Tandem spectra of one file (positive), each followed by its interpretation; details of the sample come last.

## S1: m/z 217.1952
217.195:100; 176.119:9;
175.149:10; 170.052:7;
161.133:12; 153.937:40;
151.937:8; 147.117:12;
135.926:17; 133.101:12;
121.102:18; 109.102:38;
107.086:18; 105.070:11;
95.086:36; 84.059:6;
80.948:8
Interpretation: Composition C16H25+; not identified further. It comes off at 7.9 min.
Peaks: 95.086 C7H11+ | 105.070 C8H9+ | 107.086 C8H11+ | 109.102 C8H13+ | 121.102 C9H13+ (loss of C7H12) | 133.101 C10H13+ (loss of C6H12) | 147.117 C11H15+ (loss of C5H10) | 161.133 C12H17+ (loss of C4H8) | 175.149 C13H19+ (loss of C3H6) | 217.195 precursor

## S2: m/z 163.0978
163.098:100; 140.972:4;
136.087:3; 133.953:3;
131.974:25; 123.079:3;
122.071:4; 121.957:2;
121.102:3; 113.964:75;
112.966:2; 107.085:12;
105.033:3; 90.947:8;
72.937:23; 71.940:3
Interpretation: Tentative composition C8H11N4+. The call may need more than this one scan. It comes off at 8.0 min.

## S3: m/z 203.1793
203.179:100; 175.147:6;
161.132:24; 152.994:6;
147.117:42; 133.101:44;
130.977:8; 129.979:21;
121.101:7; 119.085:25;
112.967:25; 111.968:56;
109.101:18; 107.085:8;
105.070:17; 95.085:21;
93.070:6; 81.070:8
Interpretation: Composition C15H23+; not identified further. It comes off at 8.0 min.
Peaks: 81.070 C6H9+ | 93.070 C7H9+ | 95.085 C7H11+ | 105.070 C8H9+ (loss of C7H14) | 107.085 C8H11+ (loss of C7H12) | 109.101 C8H13+ (loss of C7H10) | 119.085 C9H11+ (loss of C6H12) | 121.101 C9H13+ (loss of C6H10) | 133.101 C10H13+ (loss of C5H10) | 147.117 C11H15+ (loss of C4H8) | 161.132 C12H17+ (loss of C3H6) | 175.147 C13H19+ (loss of C2H4) | 203.179 precursor

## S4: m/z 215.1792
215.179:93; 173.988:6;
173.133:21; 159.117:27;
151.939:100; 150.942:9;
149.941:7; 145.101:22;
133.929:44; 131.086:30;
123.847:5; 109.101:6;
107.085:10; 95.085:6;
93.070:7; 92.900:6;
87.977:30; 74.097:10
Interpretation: Composition C16H23+; not identified further. This scan alone may not settle the call. It comes off at 8.0 min.

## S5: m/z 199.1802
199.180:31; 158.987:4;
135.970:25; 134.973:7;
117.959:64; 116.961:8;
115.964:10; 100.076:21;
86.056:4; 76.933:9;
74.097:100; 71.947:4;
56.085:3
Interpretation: C11H23N2O+; most likely C11H22N2O as [M+H]+. No structure assigned. It comes off at 8.0 min.
Peaks: 74.097 C4H12N+ | 100.076 C5H10NO+ (loss of C6H13N) | 199.180 precursor
Ranked candidates for C11H22N2O [M+H]+: 3-cyclohexyl-1,1-diethylurea, CCN(CC)C(=O)NC1CCCCC1 49% | none of these 51%

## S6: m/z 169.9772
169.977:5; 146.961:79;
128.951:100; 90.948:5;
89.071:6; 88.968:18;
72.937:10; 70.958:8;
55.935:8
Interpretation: Likely inorganic or metal-containing ion. It comes off at 8.1 min.

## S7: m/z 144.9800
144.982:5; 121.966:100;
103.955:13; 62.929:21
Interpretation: Likely inorganic or metal-containing ion. This scan alone may not settle the call. It comes off at 8.1 min.

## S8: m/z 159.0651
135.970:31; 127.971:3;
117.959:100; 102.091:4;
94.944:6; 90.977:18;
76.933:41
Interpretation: Likely inorganic or metal-containing ion. It comes off at 8.1 min.

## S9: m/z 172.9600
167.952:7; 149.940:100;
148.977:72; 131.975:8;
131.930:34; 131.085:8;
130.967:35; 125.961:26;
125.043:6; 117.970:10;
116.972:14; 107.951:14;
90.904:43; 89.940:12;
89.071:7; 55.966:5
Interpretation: Likely inorganic or metal-containing ion. It comes off at 8.1 min.

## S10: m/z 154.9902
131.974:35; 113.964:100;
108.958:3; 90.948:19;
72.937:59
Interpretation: Likely inorganic or metal-containing ion. It comes off at 8.1 min.

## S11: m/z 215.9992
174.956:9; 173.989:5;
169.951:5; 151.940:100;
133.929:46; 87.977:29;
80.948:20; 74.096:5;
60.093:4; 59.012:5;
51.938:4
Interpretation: Likely inorganic or metal-containing ion. It comes off at 8.2 min.

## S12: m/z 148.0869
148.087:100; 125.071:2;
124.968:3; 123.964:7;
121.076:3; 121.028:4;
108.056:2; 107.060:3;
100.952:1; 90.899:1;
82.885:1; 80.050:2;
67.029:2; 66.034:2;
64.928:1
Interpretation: Tentative composition C8H10N3+. It comes off at 8.3 min.

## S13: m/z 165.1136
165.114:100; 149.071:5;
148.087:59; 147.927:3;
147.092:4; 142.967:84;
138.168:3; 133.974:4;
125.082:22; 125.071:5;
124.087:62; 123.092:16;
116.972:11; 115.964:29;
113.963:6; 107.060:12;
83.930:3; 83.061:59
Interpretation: Tentative composition C8H13N4+. It comes off at 8.3 min.
Peaks: 83.061 C4H7N2+ (loss of C4H6N2) | 107.060 C6H7N2+ (loss of C2H6N2) | 123.092 C7H11N2+ (loss of CH2N2) | 124.087 C6H10N3+ (loss of C2H3N) | 125.082 C5H9N4+ (loss of C3H4) | 148.087 C8H10N3+ (loss of NH3) | 165.114 precursor

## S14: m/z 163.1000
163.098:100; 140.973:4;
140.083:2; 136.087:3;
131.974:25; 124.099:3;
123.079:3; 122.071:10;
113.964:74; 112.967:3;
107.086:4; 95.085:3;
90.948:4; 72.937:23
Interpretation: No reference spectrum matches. No formula scored well. Small ions: 107.086 C8H11+. It comes off at 8.3 min.

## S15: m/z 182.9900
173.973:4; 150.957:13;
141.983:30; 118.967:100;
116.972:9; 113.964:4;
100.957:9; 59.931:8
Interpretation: Likely inorganic or metal-containing ion. It comes off at 8.4 min.

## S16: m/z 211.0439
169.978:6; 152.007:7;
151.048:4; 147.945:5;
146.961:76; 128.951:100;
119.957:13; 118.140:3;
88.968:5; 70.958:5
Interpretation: Likely inorganic or metal-containing ion. It comes off at 8.4 min.

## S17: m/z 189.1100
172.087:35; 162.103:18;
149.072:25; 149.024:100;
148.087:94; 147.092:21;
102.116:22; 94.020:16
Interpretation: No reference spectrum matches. No formula scored well. It comes off at 8.4 min.

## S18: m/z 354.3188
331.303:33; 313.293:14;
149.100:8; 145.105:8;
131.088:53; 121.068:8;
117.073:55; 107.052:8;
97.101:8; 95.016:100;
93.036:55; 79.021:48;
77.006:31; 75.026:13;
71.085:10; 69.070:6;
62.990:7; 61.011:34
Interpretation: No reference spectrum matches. No formula scored well. Small ions: 97.101 C7H13+, 71.085 C5H11+, 69.070 C5H9+. It comes off at 8.5 min.

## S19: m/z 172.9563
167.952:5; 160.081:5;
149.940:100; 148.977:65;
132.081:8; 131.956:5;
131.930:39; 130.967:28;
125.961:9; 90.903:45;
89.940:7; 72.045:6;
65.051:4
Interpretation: Likely inorganic or metal-containing ion. It comes off at 8.5 min.

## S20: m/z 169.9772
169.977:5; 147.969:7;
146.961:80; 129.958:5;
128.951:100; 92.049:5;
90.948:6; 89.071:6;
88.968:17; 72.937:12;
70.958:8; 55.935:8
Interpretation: Likely inorganic or metal-containing ion. It comes off at 8.5 min.

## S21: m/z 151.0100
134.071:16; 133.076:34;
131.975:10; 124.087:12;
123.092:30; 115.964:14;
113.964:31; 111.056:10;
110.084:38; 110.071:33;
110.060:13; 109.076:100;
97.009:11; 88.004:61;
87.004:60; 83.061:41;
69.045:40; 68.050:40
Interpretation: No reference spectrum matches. No formula scored well. It comes off at 8.5 min.

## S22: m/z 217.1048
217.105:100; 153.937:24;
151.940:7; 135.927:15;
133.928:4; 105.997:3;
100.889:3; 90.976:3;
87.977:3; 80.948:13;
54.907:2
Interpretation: Likely inorganic or metal-containing ion. It comes off at 8.5 min.

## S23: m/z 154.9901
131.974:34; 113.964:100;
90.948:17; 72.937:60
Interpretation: Likely inorganic or metal-containing ion. It comes off at 8.5 min.

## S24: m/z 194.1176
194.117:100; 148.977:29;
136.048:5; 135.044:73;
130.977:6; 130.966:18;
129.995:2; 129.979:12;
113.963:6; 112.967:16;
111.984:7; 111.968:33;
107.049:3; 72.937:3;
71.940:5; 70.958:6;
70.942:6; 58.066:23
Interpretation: C11H16NO2+; most likely C11H16NO2 as [M]+. No structure assigned. It comes off at 8.6 min.

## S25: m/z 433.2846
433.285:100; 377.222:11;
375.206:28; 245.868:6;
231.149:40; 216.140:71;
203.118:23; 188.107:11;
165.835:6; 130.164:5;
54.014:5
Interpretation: Composition C28H37N2O2+; not identified further. Likely class: Quinolines and derivatives. It comes off at 8.6 min.
Peaks: 188.107 C12H14NO+ | 203.118 C12H15N2O+ | 231.149 C14H19N2O+ | 375.206 C24H27N2O2+ (loss of C4H10) | 377.222 C24H29N2O2+ (loss of C4H8) | 433.285 precursor

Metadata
Organism: Rattus norvegicus
Acquired on: Q Exactive
Sample metadata: setting: site MI; extract: 50% MeOH; method: C18 reverse phase, positive mode, Q Exactive; material: cecum
Data set: CMI - SEED - Cecum Metabolomics
Accession: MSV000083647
